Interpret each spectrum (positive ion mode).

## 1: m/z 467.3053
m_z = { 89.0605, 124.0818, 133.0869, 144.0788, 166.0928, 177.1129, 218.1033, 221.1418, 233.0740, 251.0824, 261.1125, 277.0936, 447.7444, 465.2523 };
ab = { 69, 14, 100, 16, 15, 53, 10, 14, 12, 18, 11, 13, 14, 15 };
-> Small ions: 89.0605 C4H9O2+. Commonly read as 89.0605 (polyethylene glycol unit), though other structures fit. Formula: undetermined. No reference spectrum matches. Elutes at 3.8 min.

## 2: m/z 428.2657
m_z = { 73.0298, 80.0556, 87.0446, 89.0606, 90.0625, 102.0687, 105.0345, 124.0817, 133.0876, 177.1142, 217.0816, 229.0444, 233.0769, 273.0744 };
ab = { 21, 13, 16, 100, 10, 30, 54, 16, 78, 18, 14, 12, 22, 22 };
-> Small ions: 89.0606 C4H9O2+, 87.0446 C4H7O2+, 73.0298 C3H5O2+. Commonly read as 89.0606 (polyethylene glycol unit), though other structures fit. Formula: undetermined. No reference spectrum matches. Elutes at 3.8 min.

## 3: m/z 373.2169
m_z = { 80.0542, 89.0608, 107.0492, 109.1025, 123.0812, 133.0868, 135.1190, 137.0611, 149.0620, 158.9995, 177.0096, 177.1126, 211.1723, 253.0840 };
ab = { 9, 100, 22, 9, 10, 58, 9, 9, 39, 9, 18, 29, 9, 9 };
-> Small ions: 135.1190 C10H15+, 109.1025 C8H13+, 89.0608 C4H9O2+. Commonly read as 89.0608 (polyethylene glycol unit), though other structures fit. Formula candidates: C18H33N2O4S+ (89% of fragment height). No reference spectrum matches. Elutes at 3.6 min.

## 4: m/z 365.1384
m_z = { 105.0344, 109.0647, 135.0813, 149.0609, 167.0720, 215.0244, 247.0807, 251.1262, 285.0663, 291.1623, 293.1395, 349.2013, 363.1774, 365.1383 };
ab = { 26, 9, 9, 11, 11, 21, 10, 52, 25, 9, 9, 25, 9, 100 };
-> Best ion formula, uncertain: C20H22NaO5+. This scan alone may not settle the call. Elutes at 3.8 min.

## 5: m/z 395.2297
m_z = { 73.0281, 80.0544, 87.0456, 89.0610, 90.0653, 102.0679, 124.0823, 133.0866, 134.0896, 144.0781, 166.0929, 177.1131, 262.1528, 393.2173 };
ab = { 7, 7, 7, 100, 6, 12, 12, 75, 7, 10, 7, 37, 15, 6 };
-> Likely magnesium adduct ion: MgC18H33N3O5+. Elutes at 3.7 min.

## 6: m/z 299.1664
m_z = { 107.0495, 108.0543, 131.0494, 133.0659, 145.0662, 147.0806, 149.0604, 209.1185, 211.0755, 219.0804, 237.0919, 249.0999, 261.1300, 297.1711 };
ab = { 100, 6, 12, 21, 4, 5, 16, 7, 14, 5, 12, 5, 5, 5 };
assignment = ["C7H7O+ (C12H16O2 lost)", "", "C9H7O+ (C10H16O2 lost)", "C9H9O+ (C10H14O2 lost)", "C10H9O+ (C9H14O2 lost)", "C10H11O+ (C9H12O2 lost)", "C9H9O2+ (C10H14O lost)", "C12H17O3+ (C7H6 lost)", "C14H11O2+ (C5H12O lost)", "C16H11O+ (C3H12O2 lost)", "C16H13O2+ (C3H10O lost)", "", "", ""]
-> Likely formula C19H22O3 ([M+H]+, ion C19H23O3+). Elutes at 3.6 min.

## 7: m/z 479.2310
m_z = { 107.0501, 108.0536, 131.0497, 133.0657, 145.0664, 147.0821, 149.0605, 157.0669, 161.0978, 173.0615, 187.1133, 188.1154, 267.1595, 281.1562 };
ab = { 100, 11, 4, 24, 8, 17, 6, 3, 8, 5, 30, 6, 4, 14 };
assignment = ["C7H7O+", "", "", "C9H9O+", "C10H9O+", "C10H11O+", "C9H9O2+", "", "C11H13O+", "C11H9O2+", "C13H15O+", "", "", "C19H21O2+ (C6H14O7 lost)"]
-> [M+H]+ of C25H34O9; a weak lead is OCC1OC(OC(CCc2ccc(O)cc2)CC(O)CCc2ccc(O)cc2)C(O)C(O)C1O or something close to it. Elutes at 3.6 min.
Possible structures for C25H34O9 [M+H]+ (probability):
- OCC1OC(OC(CCc2ccc(O)cc2)CC(O)CCc2ccc(O)cc2)C(O)C(O)C1O (0.59)
- OCC1OC(OC(CCCCc2ccc(O)c(O)c2)CCc2ccc(O)cc2)C(O)C(O)C1O (0.05)
- other (0.36)

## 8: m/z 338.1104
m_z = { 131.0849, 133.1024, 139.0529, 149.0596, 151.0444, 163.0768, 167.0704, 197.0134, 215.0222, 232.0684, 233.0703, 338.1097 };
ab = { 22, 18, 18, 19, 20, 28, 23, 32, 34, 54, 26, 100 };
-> Best ion formula, uncertain: C18H18NaO5+. What was isolated is the M+1 isotope of that ion. Elutes at 3.2 min.

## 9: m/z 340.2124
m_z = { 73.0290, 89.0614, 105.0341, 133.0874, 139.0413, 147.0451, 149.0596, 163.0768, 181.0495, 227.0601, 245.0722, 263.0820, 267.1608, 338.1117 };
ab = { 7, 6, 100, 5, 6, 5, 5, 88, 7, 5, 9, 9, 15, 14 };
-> Formula candidates: C18H30NO5+ (69% of fragment height). If C18H30NO5+: assigned ions: 267.1608 C15H23O4+, 181.0495 C9H9O4+, 163.0768 C10H11O2+, 149.0596 C9H9O2+, 147.0451 C9H7O2+, 139.0413 C7H7O3+, 105.0341 C7H5O+, 73.0290 C3H5O2+. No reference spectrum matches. Elutes at 3.6 min.

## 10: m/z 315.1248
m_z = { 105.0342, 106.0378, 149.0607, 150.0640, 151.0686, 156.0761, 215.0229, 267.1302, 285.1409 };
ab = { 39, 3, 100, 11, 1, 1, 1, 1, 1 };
assignment = ["C7H5O+", "", "C9H9O2+ (C9H10O3 lost)", "", "", "", "", "", ""]
-> Tentatively Diethylene glycol dibenzoate, O=C(OCCOCCOC(=O)c1ccccc1)c1ccccc1 (C18H18O5, [M+H]+). Elutes at 3.8 min.
Possible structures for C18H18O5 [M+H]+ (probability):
- Diethylene glycol dibenzoate, O=C(OCCOCCOC(=O)c1ccccc1)c1ccccc1 (0.56)
- other (0.44)

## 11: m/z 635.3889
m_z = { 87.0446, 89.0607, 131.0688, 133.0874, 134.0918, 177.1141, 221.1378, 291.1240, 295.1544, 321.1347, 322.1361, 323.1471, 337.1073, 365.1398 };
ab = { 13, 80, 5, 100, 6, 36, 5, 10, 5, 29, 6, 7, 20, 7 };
assignment = ["C4H7O2+", "C4H9O2+ (*CCOCCO)", "", "C6H13O3+ (*CCOCCOCCO)", "", "C8H17O4+ (*CCOCCOCCOCCO)", "C10H21O5+ (*CCOCCOCCOCCOCCO)", "C16H19O5+", "C16H23O5+", "C17H21O6+", "", "", "", ""]
-> [M+H]+ of C28H58O15, probably HO-PEG14-OH, OCCOCCOCCOCCOCCOCCOCCOCCOCCOCCOCCOCCOCCOCCO. Class: Organooxygen compounds. Elutes at 3.5 min.
Possible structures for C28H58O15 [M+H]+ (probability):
- HO-PEG14-OH, OCCOCCOCCOCCOCCOCCOCCOCCOCCOCCOCCOCCOCCOCCO (0.79)
- other (0.21)

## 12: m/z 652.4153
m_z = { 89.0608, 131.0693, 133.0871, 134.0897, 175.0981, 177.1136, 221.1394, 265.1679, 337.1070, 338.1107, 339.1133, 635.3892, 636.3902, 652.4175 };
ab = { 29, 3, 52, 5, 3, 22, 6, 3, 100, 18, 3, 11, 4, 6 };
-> The ion is C28H62NO15+. Elutes at 3.5 min.

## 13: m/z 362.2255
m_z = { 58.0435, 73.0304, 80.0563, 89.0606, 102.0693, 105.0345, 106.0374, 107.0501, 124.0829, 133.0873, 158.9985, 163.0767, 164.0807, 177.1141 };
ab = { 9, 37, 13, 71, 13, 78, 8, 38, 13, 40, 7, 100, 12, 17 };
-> Small ions: 89.0606 C4H9O2+, 73.0304 C3H5O2+. Commonly read as 89.0606 (polyethylene glycol unit), though other structures fit. Formula: undetermined. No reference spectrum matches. Elutes at 3.6 min.

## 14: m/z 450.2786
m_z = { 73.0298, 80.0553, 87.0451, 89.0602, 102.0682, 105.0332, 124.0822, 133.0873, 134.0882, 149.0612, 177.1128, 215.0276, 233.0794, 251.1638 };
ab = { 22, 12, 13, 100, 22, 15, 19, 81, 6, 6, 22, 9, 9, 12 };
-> Small ions: 89.0602 C4H9O2+, 87.0451 C4H7O2+, 73.0298 C3H5O2+. Commonly read as 89.0602 (polyethylene glycol unit), though other structures fit. Formula: undetermined. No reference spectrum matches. Elutes at 3.8 min.

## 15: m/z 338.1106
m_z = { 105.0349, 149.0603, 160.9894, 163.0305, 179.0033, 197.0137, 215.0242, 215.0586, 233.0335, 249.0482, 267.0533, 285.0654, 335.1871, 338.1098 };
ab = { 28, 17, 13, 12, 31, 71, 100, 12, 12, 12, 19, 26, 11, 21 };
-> Best ion formula, uncertain: C18H18NaO5+. What was isolated is the M+1 isotope of that ion. Elutes at 3.8 min.

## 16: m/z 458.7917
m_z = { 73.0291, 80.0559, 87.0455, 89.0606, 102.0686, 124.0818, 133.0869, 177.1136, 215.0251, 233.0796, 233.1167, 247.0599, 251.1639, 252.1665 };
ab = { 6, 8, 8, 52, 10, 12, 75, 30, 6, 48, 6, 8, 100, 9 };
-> Small ions: 89.0606 C4H9O2+, 87.0455 C4H7O2+, 73.0291 C3H5O2+. Commonly read as 89.0606 (polyethylene glycol unit), though other structures fit. Formula: undetermined. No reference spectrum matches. Elutes at 3.8 min.

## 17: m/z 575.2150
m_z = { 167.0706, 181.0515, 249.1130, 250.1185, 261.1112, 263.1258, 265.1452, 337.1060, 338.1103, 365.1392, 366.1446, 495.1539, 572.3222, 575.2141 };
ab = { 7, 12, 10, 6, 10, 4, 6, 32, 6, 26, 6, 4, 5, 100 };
assignment = ["", "C9H9O4+", "", "", "", "C13H20NaO4+", "", "C18H18NaO5+", "", "C20H22NaO5+", "", "", "", "C27H36NaO12+ (precursor)"]
-> [M+Na]+ of C27H36O12; probably Lyoniside, COc1cc(C2c3c(cc(OC)c(O)c3OC)CC(CO)C2COC2OCC(O)C(O)C2O)cc(OC)c1O or a near isomer. This scan alone may not settle the call. Elutes at 3.3 min.
Possible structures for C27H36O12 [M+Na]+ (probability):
- Lyoniside, COc1cc(C2c3c(cc(OC)c(O)c3OC)CC(CO)C2COC2OCC(O)C(O)C2O)cc(OC)c1O (0.23)
- COc1cc(C2c3c(cc(OC)c(OC4OCC(O)C(O)C4O)c3OC)CC(CO)C2CO)cc(OC)c1O (0.04)
- other (0.73)

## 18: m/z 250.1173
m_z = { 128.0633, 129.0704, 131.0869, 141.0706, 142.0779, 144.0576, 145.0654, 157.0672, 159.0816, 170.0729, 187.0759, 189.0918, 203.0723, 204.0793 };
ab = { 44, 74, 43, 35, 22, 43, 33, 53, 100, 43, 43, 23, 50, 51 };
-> The ion is C14H17O4+. What was isolated is the M+1 isotope of that ion. Elutes at 3.3 min.

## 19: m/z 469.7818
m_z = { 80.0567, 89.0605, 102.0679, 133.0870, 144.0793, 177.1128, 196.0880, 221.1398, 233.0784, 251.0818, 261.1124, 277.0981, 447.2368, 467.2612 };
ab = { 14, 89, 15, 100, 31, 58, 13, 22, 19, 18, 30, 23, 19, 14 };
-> Small ions: 89.0605 C4H9O2+. Commonly read as 89.0605 (polyethylene glycol unit), though other structures fit. Formula: undetermined. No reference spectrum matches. Elutes at 3.8 min.

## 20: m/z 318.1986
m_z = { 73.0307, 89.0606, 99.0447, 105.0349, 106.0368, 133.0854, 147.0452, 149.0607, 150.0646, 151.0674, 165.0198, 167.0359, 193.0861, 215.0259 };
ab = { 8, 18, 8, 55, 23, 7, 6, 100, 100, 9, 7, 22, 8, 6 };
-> Small ions: 89.0606 C4H9O2+, 73.0307 C3H5O2+. Commonly read as 89.0606 (polyethylene glycol unit), though other structures fit. Formula: undetermined. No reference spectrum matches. Elutes at 3.5 min.

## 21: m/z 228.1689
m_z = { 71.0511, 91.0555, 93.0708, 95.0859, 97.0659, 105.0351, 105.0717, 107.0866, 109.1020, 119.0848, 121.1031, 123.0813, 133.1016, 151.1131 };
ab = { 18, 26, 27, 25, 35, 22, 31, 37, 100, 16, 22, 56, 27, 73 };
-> Likely formula C13H22O3 ([M+H]+, ion C13H23O3+). What was isolated is the M+1 isotope of that ion. Elutes at 3.4 min.

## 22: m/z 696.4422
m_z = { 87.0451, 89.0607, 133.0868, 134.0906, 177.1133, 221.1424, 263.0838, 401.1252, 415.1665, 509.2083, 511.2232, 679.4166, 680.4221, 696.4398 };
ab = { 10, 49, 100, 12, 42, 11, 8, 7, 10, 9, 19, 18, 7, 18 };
assignment = ["C4H7O2+", "C4H9O2+", "C6H13O3+", "", "C8H17O4+", "", "C21H11+", "", "", "", "C18H39O16+ (C12H27N lost)", "C30H63O16+ (NH3 lost)", "", "C30H66NO16+ (precursor)"]
-> [M+NH4]+ of C30H62O16; probably HO-PEG15-OH, OCCOCCOCCOCCOCCOCCOCCOCCOCCOCCOCCOCCOCCOCCOCCO or a near isomer. Class: Organooxygen compounds. Elutes at 3.6 min.
Possible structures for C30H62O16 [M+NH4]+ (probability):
- HO-PEG15-OH, OCCOCCOCCOCCOCCOCCOCCOCCOCCOCCOCCOCCOCCOCCOCCO (0.43)
- other (0.57)

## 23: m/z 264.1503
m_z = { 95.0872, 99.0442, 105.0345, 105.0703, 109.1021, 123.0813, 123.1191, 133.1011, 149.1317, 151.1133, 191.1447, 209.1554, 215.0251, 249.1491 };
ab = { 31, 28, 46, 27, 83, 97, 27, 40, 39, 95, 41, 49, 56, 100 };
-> Small ions: 123.1191 C9H15+, 95.0872 C7H11+. Formula: undetermined. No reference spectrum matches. Elutes at 3.4 min.

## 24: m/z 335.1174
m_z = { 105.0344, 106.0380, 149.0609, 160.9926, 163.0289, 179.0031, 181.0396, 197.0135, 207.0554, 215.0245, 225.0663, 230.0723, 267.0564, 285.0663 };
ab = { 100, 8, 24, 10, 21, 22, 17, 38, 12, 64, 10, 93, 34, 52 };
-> Likely metal adduct ion. Elutes at 3.7 min.

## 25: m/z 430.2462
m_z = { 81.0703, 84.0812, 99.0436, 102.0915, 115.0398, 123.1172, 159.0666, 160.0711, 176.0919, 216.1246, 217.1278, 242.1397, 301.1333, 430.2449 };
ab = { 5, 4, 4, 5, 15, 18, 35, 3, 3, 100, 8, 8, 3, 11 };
assignment = ["C6H9+", "", "", "C5H12NO+", "C5H7O3+ (*C(=O)CCC(=O)OC)", "C9H15+", "C7H11O4+ (*CCOC(=O)CCC(=O)OC)", "", "", "C10H18NO4+", "", "C12H20NO4+ (C9H16O4 lost)", "", "C21H36NO8+ (precursor)"]
-> [M+H]+ of C21H35NO8, probably COC(=O)CCC(=O)OCCN1C(C)(C)CC(OC(=O)CCC(=O)OC)CC1(C)C. Class: Carboxylic acids and derivatives. Elutes at 3.4 min.
Possible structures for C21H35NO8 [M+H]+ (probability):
- COC(=O)CCC(=O)OCCN1C(C)(C)CC(OC(=O)CCC(=O)OC)CC1(C)C (0.78)
- other (0.22)

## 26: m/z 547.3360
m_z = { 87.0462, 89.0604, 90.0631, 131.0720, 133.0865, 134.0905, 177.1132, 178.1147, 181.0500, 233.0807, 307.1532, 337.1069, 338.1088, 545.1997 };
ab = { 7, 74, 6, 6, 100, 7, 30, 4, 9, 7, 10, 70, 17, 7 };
assignment = ["C4H7O2+", "C4H9O2+ (*CCOCCO)", "", "C6H11O3+", "C6H13O3+ (*CCOCCOCCO)", "", "C8H17O4+ (*CCOCCOCCOCCO)", "", "C9H9O4+", "C13H13O4+", "", "", "", ""]
-> [M+H]+ of C24H50O13, probably dodecaethylene glycol, OCCOCCOCCOCCOCCOCCOCCOCCOCCOCCOCCOCCO. Class: Organooxygen compounds. Elutes at 3.3 min.
Possible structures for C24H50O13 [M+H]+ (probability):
- dodecaethylene glycol, OCCOCCOCCOCCOCCOCCOCCOCCOCCOCCOCCOCCO (0.77)
- other (0.23)

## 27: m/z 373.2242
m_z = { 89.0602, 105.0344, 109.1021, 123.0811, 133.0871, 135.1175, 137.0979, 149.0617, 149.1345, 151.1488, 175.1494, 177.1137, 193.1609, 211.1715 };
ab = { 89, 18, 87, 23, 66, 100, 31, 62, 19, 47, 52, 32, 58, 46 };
assignment = ["C4H9O2+", "C7H5O+", "C8H13+", "C8H11O+", "C6H13O3+", "C10H15+", "C9H13O+", "C9H9O2+", "C11H17+", "C11H19+", "C13H19+ (C6H14O7 lost)", "C8H17O4+ (C11H16O3 lost)", "C13H21O+ (C6H12O6 lost)", "C13H23O2+ (C6H10O5 lost)"]
-> [M+H]+ of C19H32O7; a weak lead is CC1=C(CCC(C)OC2OC(CO)C(O)C(O)C2O)C(C)(C)CC(=O)C1 or something close to it. Class: Fatty Acyls. This scan alone may not settle the call. Elutes at 3.6 min.
Possible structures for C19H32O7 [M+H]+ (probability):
- CC1=C(CCC(C)OC2OC(CO)C(O)C(O)C2O)C(C)(C)CC(=O)C1 (0.45)
- other (0.55)

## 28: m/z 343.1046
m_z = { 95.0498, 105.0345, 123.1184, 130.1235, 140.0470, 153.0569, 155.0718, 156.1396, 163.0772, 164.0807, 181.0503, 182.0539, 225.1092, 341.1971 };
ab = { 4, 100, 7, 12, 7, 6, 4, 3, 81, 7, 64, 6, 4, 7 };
assignment = ["", "C7H5O+", "C9H15+", "", "", "C8H9O3+ (C7H10O6 lost)", "", "", "C10H11O2+ (C5H8O7 lost)", "", "C9H9O4+ (C6H10O5 lost)", "", "", ""]
-> [M+H-H2O]+ of C15H20O10; a weak lead is COc1cc(C(=O)OCC2OC(O)C(O)C(O)C2O)cc(OC)c1O or something close to it. Elutes at 3.3 min.
Possible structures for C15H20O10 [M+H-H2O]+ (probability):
- COc1cc(C(=O)OCC2OC(O)C(O)C(O)C2O)cc(OC)c1O (0.30)
- Benzoic acid + 1O, 2MeO, O-Hex, COc1cc(C(=O)OC2OC(CO)C(O)C(O)C2O)cc(OC)c1O (0.08)
- COc1cc(C(=O)OC2C(O)OC(CO)C(O)C2O)cc(OC)c1O (0.05)
- COc1cc(C(=O)OC2C(O)C(O)OC(CO)C2O)cc(OC)c1O (in silico) (0.04)
- other (0.53)

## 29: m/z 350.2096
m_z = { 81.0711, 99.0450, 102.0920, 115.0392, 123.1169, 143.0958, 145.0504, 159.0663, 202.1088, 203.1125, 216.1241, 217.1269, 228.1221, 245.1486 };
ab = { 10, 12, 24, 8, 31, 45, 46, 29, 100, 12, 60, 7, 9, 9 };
assignment = ["C6H9+", "C5H7O2+", "C5H12NO+", "C5H7O3+", "C9H15+", "", "C6H9O4+", "C7H11O4+ (C11H17N3 lost)", "C9H16NO4+ (C9H12N2 lost)", "", "C10H18NO4+ (C8H10N2 lost)", "", "C11H18NO4+ (C7H10N2 lost)", "C11H21N2O4+ (C7H7N lost)"]
-> [M+H]+ of C18H27N3O4; a weak lead is Ile-Ala-Phe, CCC(C)C(N)C(=O)NC(C)C(=O)NC(Cc1ccccc1)C(=O)O or something close to it. Class: Polypeptides. This scan alone may not settle the call. Elutes at 3.2 min.
Possible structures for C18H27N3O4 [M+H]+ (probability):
- Ile-Ala-Phe, CCC(C)C(N)C(=O)NC(C)C(=O)NC(Cc1ccccc1)C(=O)O (0.64)
- Leu-Ala-Phe, CC(C)CC(N)C(=O)NC(C)C(=O)NC(Cc1ccccc1)C(=O)O (0.05)
- other (0.31)

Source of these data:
Species: Homo sapiens
MS platform: maXis
Preparation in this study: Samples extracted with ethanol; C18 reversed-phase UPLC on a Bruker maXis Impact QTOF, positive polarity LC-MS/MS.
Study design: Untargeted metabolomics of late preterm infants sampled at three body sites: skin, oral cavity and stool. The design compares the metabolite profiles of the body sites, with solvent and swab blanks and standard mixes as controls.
Sample: method: C18 RP-UPLC maXis Impact positive mode; clinical group: healthy late preterm infant; material: oral cavity swab
Accession: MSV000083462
